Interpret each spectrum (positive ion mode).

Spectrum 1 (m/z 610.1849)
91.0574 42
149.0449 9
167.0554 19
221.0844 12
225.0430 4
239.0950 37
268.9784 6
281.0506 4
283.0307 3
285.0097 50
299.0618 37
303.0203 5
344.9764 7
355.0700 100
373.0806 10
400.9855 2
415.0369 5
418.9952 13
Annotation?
Likely siloxane background ion. Retention 12.2 min.

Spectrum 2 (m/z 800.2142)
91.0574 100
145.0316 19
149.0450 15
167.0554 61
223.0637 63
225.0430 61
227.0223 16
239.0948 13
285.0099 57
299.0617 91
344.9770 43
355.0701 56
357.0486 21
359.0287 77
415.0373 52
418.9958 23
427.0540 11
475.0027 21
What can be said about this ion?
Likely siloxane background ion. Retention 12.4 min.

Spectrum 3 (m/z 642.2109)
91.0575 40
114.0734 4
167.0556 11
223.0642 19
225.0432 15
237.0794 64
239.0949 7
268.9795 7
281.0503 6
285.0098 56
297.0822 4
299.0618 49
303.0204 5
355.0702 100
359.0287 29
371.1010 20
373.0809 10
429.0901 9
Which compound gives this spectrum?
Likely siloxane background ion. Retention 12.4 min.

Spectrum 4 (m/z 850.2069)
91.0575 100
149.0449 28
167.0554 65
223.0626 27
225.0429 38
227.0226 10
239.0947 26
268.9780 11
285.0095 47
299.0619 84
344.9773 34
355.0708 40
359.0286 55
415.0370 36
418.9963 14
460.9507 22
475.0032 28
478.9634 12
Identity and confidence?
Likely siloxane background ion. Retention 12.5 min.

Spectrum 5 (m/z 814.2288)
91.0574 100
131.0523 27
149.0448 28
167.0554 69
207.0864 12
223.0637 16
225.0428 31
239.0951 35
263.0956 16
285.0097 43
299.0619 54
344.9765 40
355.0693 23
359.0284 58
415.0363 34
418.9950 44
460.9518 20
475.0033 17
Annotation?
Likely siloxane background ion. Retention 12.7 min.

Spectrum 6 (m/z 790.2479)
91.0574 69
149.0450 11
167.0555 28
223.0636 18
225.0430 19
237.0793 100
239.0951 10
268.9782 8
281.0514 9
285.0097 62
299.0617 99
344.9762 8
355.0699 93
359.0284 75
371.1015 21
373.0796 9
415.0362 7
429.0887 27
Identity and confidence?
Likely siloxane background ion. Retention 12.8 min.

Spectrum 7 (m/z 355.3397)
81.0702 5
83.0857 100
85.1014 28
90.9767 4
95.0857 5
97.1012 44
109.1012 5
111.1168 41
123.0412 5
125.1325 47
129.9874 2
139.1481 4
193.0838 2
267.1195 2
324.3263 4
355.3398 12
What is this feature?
Ion C23H47S+, likely [M+H]+ of C23H46S; structure open. Retention 13.1 min.
Peak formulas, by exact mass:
355.3398 = C23H47S+ (precursor)
139.1481 = C10H19+
125.1325 = C9H17+
111.1168 = C8H15+
109.1012 = C8H13+
97.1012 = C7H13+
95.0857 = C7H11+
85.1014 = C6H13+
83.0857 = C6H11+
81.0702 = C6H9+

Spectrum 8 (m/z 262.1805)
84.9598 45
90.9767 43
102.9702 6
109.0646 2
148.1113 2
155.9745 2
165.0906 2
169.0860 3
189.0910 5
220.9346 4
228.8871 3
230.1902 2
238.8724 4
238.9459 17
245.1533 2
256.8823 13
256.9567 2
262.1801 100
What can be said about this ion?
Ion formula probably C16H24NO2+. This spectrum alone may not be enough to confirm it. Some main peaks are unassigned, so the spectrum may be mixed. Retention 13.1 min.

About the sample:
Source given for the study: environmental samples
Instrument: Q Exactive
Preparation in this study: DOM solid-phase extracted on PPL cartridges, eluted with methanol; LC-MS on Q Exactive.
Sample: material: seawater dissolved organic matter (PPL extract); extract: PPL solid-phase extraction, methanol; setting: water depth 12 m
Dataset: DOM - Patagonia Fjord
